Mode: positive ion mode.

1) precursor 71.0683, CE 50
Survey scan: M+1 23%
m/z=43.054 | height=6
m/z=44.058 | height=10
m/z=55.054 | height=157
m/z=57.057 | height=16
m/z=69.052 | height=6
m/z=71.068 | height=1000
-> Composition C4H8N+; not identified further. What was isolated is the M+1 isotope of that ion. tR 403 s.

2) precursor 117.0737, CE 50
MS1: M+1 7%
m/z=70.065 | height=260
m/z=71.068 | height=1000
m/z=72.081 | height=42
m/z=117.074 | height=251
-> Composition C5H10NO2+; not identified further. What was isolated is the M+1 isotope of that ion. tR 404 s.

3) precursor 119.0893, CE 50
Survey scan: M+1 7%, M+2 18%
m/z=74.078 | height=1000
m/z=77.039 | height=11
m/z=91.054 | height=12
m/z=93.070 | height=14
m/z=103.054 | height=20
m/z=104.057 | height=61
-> Best ion formula, uncertain: C5H12NO2+. What was isolated is the M+1 isotope of that ion. tR 404 s.

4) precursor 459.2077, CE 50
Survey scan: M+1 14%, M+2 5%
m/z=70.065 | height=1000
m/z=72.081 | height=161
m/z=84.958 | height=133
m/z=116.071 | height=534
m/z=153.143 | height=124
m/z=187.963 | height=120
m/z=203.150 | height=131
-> Low-mass fragments fit 116.071 C5H10NO2+, 72.081 C4H10N+, 70.065 C4H8N+. Often a marker: 70.065 (proline immonium); isomers are possible. Candidate ion formulas, none certain: C19H31N4O9+ (70% of fragment height). tR 404 s.

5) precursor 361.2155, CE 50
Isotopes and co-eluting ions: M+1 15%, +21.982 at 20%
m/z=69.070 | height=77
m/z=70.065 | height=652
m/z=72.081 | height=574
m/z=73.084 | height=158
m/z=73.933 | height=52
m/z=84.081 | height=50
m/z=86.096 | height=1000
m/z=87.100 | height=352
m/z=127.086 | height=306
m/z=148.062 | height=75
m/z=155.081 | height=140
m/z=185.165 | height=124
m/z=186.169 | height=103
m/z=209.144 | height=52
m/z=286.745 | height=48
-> Ion C16H30N3O6+, likely [M+H]+ of C16H29N3O6; structure open. What was isolated is the M+1 isotope of that ion. Confidence 0.92. tR 405 s.

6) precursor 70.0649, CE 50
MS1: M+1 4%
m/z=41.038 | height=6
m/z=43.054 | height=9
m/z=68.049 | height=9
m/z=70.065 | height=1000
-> Composition C4H8N+; not identified further. May be an in-source fragment. Confidence 0.99. tR 406 s.
Fragment ions: m/z 70.065 precursor; m/z 43.054 C3H7+ (HCN lost); m/z 41.038 C3H5+ (CH3N lost)

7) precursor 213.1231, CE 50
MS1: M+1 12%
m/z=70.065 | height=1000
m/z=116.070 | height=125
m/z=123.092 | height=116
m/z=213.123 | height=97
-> Tentatively Pro-Pro, O=C(O)C1CCCN1C(=O)C1CCCN1 or a related isomer (C10H16N2O3, [M+H]+). Class: Carboxylic acids and derivatives. Confidence 0.58. tR 406 s.
Possible structures for C10H16N2O3 [M+H]+ (probability): 0.58 Pro-Pro, O=C(O)C1CCCN1C(=O)C1CCCN1; 0.42 none of these
Fragment ions: m/z 213.123 precursor; m/z 123.092 C7H11N2+ (C3H6O3 lost); m/z 116.070 C5H10NO2+ (C5H7NO lost); m/z 70.065 C4H8N+

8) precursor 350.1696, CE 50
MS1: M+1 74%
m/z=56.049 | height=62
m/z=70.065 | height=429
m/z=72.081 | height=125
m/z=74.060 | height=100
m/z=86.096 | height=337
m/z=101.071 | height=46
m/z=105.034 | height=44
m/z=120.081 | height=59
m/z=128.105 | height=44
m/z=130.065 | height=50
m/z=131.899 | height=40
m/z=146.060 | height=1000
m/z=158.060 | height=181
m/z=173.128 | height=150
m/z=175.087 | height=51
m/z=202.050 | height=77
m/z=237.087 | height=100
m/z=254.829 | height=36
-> Low-mass fragments fit 173.128 C8H17N2O2+, 120.081 C8H10N+, 86.096 C5H12N+, 74.060 C3H8NO+, 72.081 C4H10N+, 70.065 C4H8N+, 56.049 C3H6N+. Often a marker: 86.096 (leucine or isoleucine immonium), 70.065 (proline immonium); isomers are possible. tR 406 s.

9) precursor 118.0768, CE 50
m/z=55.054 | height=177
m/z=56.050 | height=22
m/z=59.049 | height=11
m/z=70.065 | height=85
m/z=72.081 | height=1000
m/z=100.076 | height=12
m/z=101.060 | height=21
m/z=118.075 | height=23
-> Low-mass fragments fit 55.054 C4H7+. The spectrum may be mixed. tR 406 s.

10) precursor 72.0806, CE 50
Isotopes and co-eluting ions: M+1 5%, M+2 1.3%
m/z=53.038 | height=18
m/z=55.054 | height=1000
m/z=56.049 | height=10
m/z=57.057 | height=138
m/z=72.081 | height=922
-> Composition C4H10N+; not identified further. Confidence 1.00. tR 407 s.
Fragment ions: m/z 72.081 precursor; m/z 55.054 C4H7+ (NH3 lost)

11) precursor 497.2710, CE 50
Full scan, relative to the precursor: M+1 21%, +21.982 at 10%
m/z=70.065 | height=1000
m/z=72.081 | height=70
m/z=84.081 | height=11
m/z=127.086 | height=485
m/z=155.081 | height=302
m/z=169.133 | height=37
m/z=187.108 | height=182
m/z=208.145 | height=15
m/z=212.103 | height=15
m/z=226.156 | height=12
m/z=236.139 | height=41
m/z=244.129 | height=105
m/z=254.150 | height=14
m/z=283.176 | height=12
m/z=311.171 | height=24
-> Tentatively CC(NC(=O)C1CCCN1C(=O)CNC(=O)C(NC(=O)C1CCCN1C(=O)CN)C(C)C)C(=O)O or a related isomer (C22H36N6O7, [M+H]+). Class: Polypeptides. Confidence 0.55. tR 407 s.
Possible structures for C22H36N6O7 [M+H]+ (probability): 0.55 CC(NC(=O)C1CCCN1C(=O)CNC(=O)C(NC(=O)C1CCCN1C(=O)CN)C(C)C)C(=O)O; 0.45 none of these
Fragment ions: m/z 244.129 C10H18N3O4+; m/z 236.139 C12H18N3O2+; m/z 187.108 C8H15N2O3+; m/z 155.081 C7H11N2O2+; m/z 127.086 C6H11N2O+; m/z 72.081 C4H10N+; m/z 70.065 C4H8N+

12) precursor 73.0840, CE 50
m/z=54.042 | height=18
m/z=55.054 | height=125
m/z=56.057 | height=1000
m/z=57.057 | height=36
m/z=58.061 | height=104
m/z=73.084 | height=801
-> Composition C4H10N+; not identified further. What was isolated is the M+1 isotope of that ion. tR 407 s.

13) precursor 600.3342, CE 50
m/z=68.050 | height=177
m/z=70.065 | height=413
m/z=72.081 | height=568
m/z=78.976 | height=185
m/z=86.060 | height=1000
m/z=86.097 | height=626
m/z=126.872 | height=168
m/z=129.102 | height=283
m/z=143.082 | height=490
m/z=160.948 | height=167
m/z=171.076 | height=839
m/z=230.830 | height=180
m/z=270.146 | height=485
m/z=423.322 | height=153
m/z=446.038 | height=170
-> Ion C26H46N7O9+, likely [M+H]+ of C26H45N7O9; structure open. Confidence 0.88. tR 407 s.
Fragment ions: m/z 270.146 C13H16N7+; m/z 171.076 C7H11N2O3+; m/z 143.082 C6H11N2O2+; m/z 129.102 C6H13N2O+; m/z 86.097 C5H12N+; m/z 86.060 C4H8NO+; m/z 72.081 C4H10N+; m/z 70.065 C4H8N+; m/z 68.050 C4H6N+

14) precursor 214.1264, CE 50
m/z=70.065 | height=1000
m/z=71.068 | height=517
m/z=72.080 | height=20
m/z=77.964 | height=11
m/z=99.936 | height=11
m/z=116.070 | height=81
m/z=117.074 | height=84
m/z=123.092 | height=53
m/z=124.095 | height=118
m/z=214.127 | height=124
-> Tentatively Pro-Pro, O=C(O)C1CCCN1C(=O)C1CCCN1 or a related isomer (C10H16N2O3, [M+H]+). Class: Carboxylic acids and derivatives. What was isolated is the M+1 isotope of that ion. Confidence 0.53. tR 408 s.

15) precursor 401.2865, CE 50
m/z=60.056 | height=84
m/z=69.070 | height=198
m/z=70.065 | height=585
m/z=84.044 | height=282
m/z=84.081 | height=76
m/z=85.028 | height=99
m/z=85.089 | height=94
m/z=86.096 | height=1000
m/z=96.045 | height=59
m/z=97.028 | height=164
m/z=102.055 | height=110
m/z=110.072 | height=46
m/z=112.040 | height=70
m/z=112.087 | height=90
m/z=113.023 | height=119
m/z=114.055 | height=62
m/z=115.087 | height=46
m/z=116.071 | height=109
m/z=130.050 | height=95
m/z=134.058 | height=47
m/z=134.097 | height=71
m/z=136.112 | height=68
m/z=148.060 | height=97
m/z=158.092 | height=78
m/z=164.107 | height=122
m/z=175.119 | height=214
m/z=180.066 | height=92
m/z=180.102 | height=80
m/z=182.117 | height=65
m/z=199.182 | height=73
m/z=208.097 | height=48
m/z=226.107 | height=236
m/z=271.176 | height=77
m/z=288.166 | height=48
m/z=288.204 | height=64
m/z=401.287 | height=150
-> [M+H]+ of C18H36N6O4; probably leucylisoleucylarginine, CCC(C)C(NC(=O)C(N)CC(C)C)C(=O)NC(CCCN=C(N)N)C(=O)O or a near isomer. Class: Polypeptides. Confidence 0.89. The spectrum may be mixed. tR 408 s.
Fragment ions: m/z 401.287 precursor; m/z 288.166 C11H22N5O4+; m/z 271.176 C12H23N4O3+; m/z 226.107 C11H16NO4+; m/z 208.097 C11H14NO3+; m/z 182.117 C10H16NO2+; m/z 180.102 C10H14NO2+; m/z 175.119 C6H15N4O2+; m/z 164.107 C10H14NO+; m/z 158.092 C6H12N3O2+; m/z 148.060 C5H10NO4+; m/z 136.112 C9H14N+; m/z 134.097 C9H12N+; m/z 130.050 C5H8NO3+; m/z 116.071 C5H10NO2+; m/z 115.087 C5H11N2O+; m/z 114.055 C5H8NO2+; m/z 113.023 C5H5O3+; m/z 112.087 C5H10N3+; m/z 112.040 C5H6NO2+; m/z 102.055 C4H8NO2+; m/z 97.028 C5H5O2+; m/z 96.045 C5H6NO+; m/z 86.096 C5H12N+; m/z 85.028 C4H5O2+; m/z 84.081 C5H10N+; m/z 84.044 C4H6NO+; m/z 70.065 C4H8N+; m/z 69.070 C5H9+

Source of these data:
Sample origin: Escherichia coli
Instrument: Thermo Orbitrap Exploris 240
Sample metadata: strain: clinical isolate; time: 0 h; dose: 4x MIC; material: culture supernatant
Data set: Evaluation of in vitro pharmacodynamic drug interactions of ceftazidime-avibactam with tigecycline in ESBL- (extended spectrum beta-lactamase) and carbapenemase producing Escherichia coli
